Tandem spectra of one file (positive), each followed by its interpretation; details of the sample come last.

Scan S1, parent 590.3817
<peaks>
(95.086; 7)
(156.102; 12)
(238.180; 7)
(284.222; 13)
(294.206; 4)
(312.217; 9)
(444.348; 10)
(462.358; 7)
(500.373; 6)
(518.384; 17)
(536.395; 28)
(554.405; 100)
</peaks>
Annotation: Small ions: 156.102 C8H14NO2+, 95.086 C7H11+. Eluted at 527 s.

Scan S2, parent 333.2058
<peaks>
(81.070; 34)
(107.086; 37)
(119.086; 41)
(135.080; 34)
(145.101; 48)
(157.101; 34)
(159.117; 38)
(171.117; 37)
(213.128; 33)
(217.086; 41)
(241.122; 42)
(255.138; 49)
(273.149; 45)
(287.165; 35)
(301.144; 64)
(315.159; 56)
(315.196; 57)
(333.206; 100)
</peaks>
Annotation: The ion is C20H29O4+. Eluted at 529 s.
Peak formulas, by exact mass: 81.070 C6H9+; 107.086 C8H11+; 119.086 C9H11+; 135.080 C9H11O+; 159.117 C12H15+; 171.117 C13H15+; 213.128 C15H17O+; 217.086 C13H13O3+; 255.138 C17H19O2+ (loss of C3H10O2); 273.149 C17H21O3+ (loss of C3H8O); 287.165 C18H23O3+ (loss of C2H6O); 315.196 C20H27O3+ (loss of H2O); 333.206 C20H29O4+ (precursor)

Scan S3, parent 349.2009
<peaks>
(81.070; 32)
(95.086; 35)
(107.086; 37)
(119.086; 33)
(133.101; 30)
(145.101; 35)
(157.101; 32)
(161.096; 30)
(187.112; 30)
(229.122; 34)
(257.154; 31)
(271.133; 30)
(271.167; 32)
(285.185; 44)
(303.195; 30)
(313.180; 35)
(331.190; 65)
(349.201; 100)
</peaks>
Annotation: C20H29O5+; most likely C20H28O5 as [M+H]+. No structure assigned. Eluted at 529 s.
Peak formulas, by exact mass: 81.070 C6H9+; 95.086 C7H11+; 107.086 C8H11+; 119.086 C9H11+; 161.096 C11H13O+; 187.112 C13H15O+; 229.122 C15H17O2+; 257.154 C17H21O2+ (loss of C3H8O3); 271.133 C17H19O3+ (loss of C3H10O2); 303.195 C19H27O3+ (loss of CH2O2); 313.180 C20H25O3+ (loss of 2 H2O); 331.190 C20H27O4+ (loss of H2O); 349.201 C20H29O5+ (precursor)

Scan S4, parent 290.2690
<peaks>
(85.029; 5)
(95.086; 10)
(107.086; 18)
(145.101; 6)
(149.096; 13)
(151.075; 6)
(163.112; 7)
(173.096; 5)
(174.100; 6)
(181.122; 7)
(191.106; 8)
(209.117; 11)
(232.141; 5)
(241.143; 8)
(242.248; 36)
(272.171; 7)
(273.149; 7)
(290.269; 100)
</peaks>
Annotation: Ion formula probably C16H36NO3+. Eluted at 532 s.

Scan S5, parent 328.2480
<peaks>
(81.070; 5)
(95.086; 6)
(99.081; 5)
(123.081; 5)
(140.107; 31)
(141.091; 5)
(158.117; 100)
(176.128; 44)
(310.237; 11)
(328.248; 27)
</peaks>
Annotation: [M+H]+ of C18H33NO4; probably CC(C)CC1NC(=O)CCCCCCCC(C)OC(=O)CC1O or a near isomer. Eluted at 533 s.
Peak formulas, by exact mass: 81.070 C6H9+; 95.086 C7H11+; 99.081 C6H11O+; 123.081 C8H11O+; 140.107 C8H14NO+; 141.091 C8H13O2+; 158.117 C8H16NO2+; 176.128 C8H18NO3+; 328.248 C18H34NO4+ (precursor)
Chance of each structure for C18H33NO4 [M+H]+: CC(C)CC1NC(=O)CCCCCCCC(C)OC(=O)CC1O: 0.32; other: 0.68

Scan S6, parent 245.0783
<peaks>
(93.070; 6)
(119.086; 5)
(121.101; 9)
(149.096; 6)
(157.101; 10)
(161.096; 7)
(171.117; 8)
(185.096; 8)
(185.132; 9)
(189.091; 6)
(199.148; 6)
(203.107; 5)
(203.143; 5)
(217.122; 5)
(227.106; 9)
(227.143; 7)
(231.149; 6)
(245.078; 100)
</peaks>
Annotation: Ion formula probably C12H14NaO4+. Eluted at 533 s.
Peak formulas, by exact mass: 93.070 C7H9+; 119.086 C9H11+; 149.096 C10H13O+ (loss of C2HNaO3); 161.096 C11H13O+ (loss of CHNaO3); 245.078 C12H14NaO4+ (precursor)

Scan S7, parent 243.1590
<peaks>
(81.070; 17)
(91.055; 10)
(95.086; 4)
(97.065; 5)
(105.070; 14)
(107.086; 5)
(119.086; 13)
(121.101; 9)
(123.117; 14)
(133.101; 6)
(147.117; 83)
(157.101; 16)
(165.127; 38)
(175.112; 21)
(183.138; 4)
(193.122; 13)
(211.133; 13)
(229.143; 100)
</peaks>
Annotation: Tentatively the lipid FA 12:2;O2 methyl ester (C13H22O4, [M+H]+). Eluted at 534 s.
Peak formulas, by exact mass: 81.070 C6H9+; 91.055 C7H7+; 95.086 C7H11+; 97.065 C6H9O+; 105.070 C8H9+; 107.086 C8H11+; 119.086 C9H11+; 123.117 C9H15+; 147.117 C11H15+ (loss of C2H8O4); 165.127 C11H17O+ (loss of C2H6O3); 175.112 C12H15O+ (loss of CH8O3); 183.138 C11H19O2+ (loss of C2H4O2); 193.122 C12H17O2+ (loss of CH6O2); 211.133 C12H19O3+ (loss of CH4O); 229.143 C12H21O4+ (loss of CH2)

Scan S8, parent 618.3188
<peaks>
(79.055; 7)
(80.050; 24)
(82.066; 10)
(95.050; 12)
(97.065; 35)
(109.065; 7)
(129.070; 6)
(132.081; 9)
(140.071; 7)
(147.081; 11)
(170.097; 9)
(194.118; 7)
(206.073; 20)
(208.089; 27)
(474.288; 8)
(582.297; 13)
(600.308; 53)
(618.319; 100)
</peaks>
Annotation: Small ions: 170.097 C12H12N+, 147.081 C10H11O+, 140.071 C7H10NO2+, 132.081 C9H10N+, 129.070 C10H9+, 109.065 C7H9O+, 97.065 C6H9O+, 95.050 C6H7O+, 82.066 C5H8N+, 80.050 C5H6N+, 79.055 C6H7+. Ranked ion formulas (unconfirmed): C35H44N3O7+, score 0.13. Eluted at 535 s.

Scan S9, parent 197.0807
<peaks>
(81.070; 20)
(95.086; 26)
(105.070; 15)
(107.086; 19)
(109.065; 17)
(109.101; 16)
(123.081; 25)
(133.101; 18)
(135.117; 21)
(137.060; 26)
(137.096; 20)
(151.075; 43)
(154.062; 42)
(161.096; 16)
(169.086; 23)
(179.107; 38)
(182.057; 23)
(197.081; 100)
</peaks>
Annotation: C10H13O4+; most likely C10H12O4 as [M+H]+. No structure assigned. Eluted at 536 s.
Peak formulas, by exact mass: 81.070 C6H9+; 95.086 C7H11+; 105.070 C8H9+ (loss of C2H4O4); 107.086 C8H11+ (loss of C2H2O4); 109.065 C7H9O+ (loss of C3H4O3); 109.101 C8H13+ (loss of C2O4); 123.081 C8H11O+ (loss of C2H2O3); 137.060 C8H9O2+ (loss of C2H4O2); 151.075 C9H11O2+ (loss of CH2O2); 154.062 C8H10O3+•; 169.086 C9H13O3+ (loss of CO); 182.057 C9H10O4+•; 197.081 C10H13O4+ (precursor)

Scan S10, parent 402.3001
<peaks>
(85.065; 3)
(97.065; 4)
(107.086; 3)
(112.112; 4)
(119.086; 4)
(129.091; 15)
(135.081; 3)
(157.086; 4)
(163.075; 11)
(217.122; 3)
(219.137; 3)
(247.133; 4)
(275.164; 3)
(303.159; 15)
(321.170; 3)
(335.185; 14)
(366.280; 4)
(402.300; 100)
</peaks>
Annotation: The ion is C25H40NO3+. A better scan would help confirm this. Eluted at 536 s.
Peak formulas, by exact mass: 85.065 C5H9O+; 97.065 C6H9O+; 107.086 C8H11+; 112.112 C7H14N+; 119.086 C9H11+; 129.091 C7H13O2+; 135.081 C9H11O+; 163.075 C10H11O2+; 217.122 C14H17O2+; 366.280 C25H36NO+ (loss of 2 H2O); 402.300 C25H40NO3+ (precursor)

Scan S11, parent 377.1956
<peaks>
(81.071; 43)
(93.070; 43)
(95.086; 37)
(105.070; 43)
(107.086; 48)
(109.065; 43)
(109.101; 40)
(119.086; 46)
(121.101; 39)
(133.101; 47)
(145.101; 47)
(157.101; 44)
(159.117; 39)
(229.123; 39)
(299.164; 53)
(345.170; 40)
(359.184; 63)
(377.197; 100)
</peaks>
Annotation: C21H29O6+; most likely C21H28O6 as [M+H]+. No structure assigned. Eluted at 539 s.
Peak formulas, by exact mass: 81.071 C6H9+; 93.070 C7H9+; 95.086 C7H11+; 105.070 C8H9+; 107.086 C8H11+; 109.065 C7H9O+; 109.101 C8H13+; 119.086 C9H11+; 159.117 C12H15+; 229.123 C15H17O2+; 299.164 C19H23O3+ (loss of C2H6O3); 345.170 C20H25O5+ (loss of CH4O); 377.197 C21H29O6+ (precursor)

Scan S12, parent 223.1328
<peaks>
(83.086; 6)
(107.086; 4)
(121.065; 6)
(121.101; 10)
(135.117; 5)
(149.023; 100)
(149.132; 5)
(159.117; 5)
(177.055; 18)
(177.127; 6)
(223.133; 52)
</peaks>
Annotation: C13H19O3+; most likely C13H18O3 as [M+H]+. No structure assigned. Much of the strong signal is not assigned to this ion. Eluted at 541 s.

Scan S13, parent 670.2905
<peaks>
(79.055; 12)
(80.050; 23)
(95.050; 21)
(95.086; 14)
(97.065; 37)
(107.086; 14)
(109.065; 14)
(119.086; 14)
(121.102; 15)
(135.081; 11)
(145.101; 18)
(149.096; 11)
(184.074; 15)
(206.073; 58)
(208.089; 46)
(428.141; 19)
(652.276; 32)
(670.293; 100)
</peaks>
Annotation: Small ions: 149.096 C10H13O+, 135.081 C9H11O+, 119.086 C9H11+, 109.065 C7H9O+, 107.086 C8H11+, 97.065 C6H9O+, 95.086 C7H11+, 95.050 C6H7O+, 80.050 C5H6N+, 79.055 C6H7+. Eluted at 542 s.

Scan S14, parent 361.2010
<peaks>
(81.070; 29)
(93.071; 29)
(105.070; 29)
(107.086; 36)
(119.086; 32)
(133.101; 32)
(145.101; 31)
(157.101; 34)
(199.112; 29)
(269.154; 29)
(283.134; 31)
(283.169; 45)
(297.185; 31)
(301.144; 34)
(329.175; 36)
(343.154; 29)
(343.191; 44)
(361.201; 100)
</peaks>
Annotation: The ion is C21H29O5+. Eluted at 546 s.
Peak formulas, by exact mass: 81.070 C6H9+; 93.071 C7H9+; 105.070 C8H9+; 107.086 C8H11+; 119.086 C9H11+; 199.112 C14H15O+; 269.154 C18H21O2+ (loss of C3H8O3); 283.134 C18H19O3+ (loss of C3H10O2); 297.185 C20H25O2+ (loss of CH2O2 + H2O); 301.144 C18H21O4+ (loss of C3H8O); 329.175 C20H25O4+ (loss of CH4O); 343.191 C21H27O4+ (loss of H2O); 361.201 C21H29O5+ (precursor)

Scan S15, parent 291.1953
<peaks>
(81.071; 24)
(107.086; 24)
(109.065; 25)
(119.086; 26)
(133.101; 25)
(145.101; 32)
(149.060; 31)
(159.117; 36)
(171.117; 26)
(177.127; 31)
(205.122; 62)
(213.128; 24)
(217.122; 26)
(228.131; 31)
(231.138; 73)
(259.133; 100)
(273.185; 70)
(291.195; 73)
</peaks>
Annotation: The ion is C18H27O3+. Eluted at 547 s.
Peak formulas, by exact mass: 81.071 C6H9+; 107.086 C8H11+; 109.065 C7H9O+; 119.086 C9H11+; 149.060 C9H9O2+; 159.117 C12H15+; 171.117 C13H15+; 177.127 C12H17O+; 205.122 C13H17O2+ (loss of C5H10O); 213.128 C15H17O+ (loss of C3H10O2); 231.138 C15H19O2+ (loss of C3H8O); 273.185 C18H25O2+ (loss of H2O); 291.195 C18H27O3+ (precursor)

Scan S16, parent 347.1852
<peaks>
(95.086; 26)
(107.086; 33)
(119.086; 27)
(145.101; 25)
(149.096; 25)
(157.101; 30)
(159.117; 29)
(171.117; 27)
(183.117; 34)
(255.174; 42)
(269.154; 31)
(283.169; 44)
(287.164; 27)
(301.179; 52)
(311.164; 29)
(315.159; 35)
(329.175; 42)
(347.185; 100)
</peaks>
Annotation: C20H27O5+; most likely C20H26O5 as [M+H]+. No structure assigned. Eluted at 548 s.
Peak formulas, by exact mass: 95.086 C7H11+; 107.086 C8H11+; 119.086 C9H11+; 149.096 C10H13O+; 159.117 C12H15+; 171.117 C13H15+; 183.117 C14H15+; 269.154 C18H21O2+ (loss of C2H6O3); 287.164 C18H23O3+ (loss of C2H4O2); 315.159 C19H23O4+ (loss of CH4O); 329.175 C20H25O4+ (loss of H2O); 347.185 C20H27O5+ (precursor)

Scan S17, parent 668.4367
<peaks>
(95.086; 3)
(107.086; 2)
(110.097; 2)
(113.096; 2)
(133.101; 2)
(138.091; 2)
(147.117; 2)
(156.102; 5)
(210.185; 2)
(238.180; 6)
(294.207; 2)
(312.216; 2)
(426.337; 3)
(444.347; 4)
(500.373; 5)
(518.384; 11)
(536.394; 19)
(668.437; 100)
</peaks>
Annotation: Ion formula probably C36H62NO10+. Eluted at 548 s.
Peak formulas, by exact mass: 95.086 C7H11+; 107.086 C8H11+; 110.097 C7H12N+; 113.096 C7H13O+; 138.091 C8H12NO+; 147.117 C11H15+; 156.102 C8H14NO2+; 210.185 C13H24NO+; 294.207 C17H28NO3+; 426.337 C28H44NO2+; 444.347 C28H46NO3+; 668.437 C36H62NO10+ (precursor)

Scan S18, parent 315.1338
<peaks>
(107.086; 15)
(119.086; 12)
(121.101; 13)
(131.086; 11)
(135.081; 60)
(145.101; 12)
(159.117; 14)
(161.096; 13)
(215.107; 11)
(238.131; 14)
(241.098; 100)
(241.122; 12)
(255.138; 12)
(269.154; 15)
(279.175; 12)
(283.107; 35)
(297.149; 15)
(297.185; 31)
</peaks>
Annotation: C17H19N2O4+; most likely C17H18N2O4 as [M+H]+. No structure assigned. Eluted at 549 s.
Peak formulas, by exact mass: 107.086 C8H11+; 119.086 C9H11+; 131.086 C10H11+; 135.081 C9H11O+; 159.117 C12H15+; 161.096 C11H13O+; 215.107 C14H15O2+; 241.098 C14H13N2O2+ (loss of C3H6O2)

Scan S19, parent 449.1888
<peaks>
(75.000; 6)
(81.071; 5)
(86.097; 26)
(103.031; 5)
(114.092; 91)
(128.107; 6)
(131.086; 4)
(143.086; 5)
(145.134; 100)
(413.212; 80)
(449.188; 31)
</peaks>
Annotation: Small ions: 145.134 C7H17N2O+, 128.107 C7H14NO+, 114.092 C6H12NO+, 86.097 C5H12N+. Eluted at 550 s.

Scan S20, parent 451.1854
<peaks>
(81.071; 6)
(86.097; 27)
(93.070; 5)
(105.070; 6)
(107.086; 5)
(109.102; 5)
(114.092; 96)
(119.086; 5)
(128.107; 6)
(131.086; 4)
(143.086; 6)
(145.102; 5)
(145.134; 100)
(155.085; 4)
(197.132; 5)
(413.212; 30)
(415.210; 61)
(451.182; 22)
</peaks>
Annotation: Precursor loses HCl to 415.210. Small ions: 145.134 C7H17N2O+, 143.086 C11H11+, 128.107 C7H14NO+, 114.092 C6H12NO+, 109.102 C8H13+, 107.086 C8H11+, 105.070 C8H9+, 93.070 C7H9+, 86.097 C5H12N+, 81.071 C6H9+. Eluted at 551 s.

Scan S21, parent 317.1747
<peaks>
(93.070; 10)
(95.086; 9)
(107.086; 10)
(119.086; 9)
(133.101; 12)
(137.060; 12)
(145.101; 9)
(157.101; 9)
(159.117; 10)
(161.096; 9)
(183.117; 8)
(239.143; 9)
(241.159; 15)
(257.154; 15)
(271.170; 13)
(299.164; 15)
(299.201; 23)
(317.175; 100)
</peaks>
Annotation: The ion is C19H25O4+. Eluted at 551 s.
Peak formulas, by exact mass: 93.070 C7H9+; 95.086 C7H11+; 107.086 C8H11+; 119.086 C9H11+; 137.060 C8H9O2+; 159.117 C12H15+; 161.096 C11H13O+; 183.117 C14H15+; 241.159 C17H21O+ (loss of C2H4O3); 257.154 C17H21O2+ (loss of C2H4O2); 271.170 C18H23O2+ (loss of CH2O2); 299.164 C19H23O3+ (loss of H2O); 317.175 C19H25O4+ (precursor)

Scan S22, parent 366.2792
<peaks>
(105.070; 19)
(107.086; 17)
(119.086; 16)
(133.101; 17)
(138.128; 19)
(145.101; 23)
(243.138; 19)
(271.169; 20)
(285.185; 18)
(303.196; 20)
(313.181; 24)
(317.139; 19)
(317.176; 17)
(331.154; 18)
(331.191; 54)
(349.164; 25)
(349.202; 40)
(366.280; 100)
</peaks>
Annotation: Ion formula probably C25H36NO+. A better scan would help confirm this. Eluted at 552 s.

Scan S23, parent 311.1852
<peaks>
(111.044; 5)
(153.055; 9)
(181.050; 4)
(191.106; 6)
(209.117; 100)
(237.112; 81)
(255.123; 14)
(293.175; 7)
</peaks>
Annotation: C17H27O5+; most likely C17H26O5 as [M+H]+. No structure assigned. Eluted at 553 s.
Peak formulas, by exact mass: 111.044 C6H7O2+; 153.055 C8H9O3+; 181.050 C9H9O4+; 191.106 C12H15O2+; 209.117 C12H17O3+; 237.112 C13H17O4+ (loss of C4H10O); 293.175 C17H25O4+ (loss of H2O)

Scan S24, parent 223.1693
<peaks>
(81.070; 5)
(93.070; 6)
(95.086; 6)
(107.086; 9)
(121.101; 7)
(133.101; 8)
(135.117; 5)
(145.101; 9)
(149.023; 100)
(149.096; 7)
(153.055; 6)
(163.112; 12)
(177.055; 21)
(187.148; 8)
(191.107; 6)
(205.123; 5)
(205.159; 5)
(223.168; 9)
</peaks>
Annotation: The ion is C14H23O2+. Much of the strong signal is not assigned to this ion. Eluted at 556 s.

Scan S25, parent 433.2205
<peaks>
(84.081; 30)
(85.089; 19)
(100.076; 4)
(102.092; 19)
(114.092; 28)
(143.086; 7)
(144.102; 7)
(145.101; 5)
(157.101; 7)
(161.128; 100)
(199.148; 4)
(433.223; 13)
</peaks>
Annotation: Small ions: 144.102 C7H14NO2+, 143.086 C11H11+, 114.092 C6H12NO+, 102.092 C5H12NO+, 84.081 C5H10N+. Eluted at 556 s.

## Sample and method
Source given for the study: environmental samples
Instrument: Q Exactive
Preparation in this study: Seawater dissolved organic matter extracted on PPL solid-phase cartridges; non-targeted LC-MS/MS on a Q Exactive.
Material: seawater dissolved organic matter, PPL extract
Extract: PPL solid-phase extraction
Setting: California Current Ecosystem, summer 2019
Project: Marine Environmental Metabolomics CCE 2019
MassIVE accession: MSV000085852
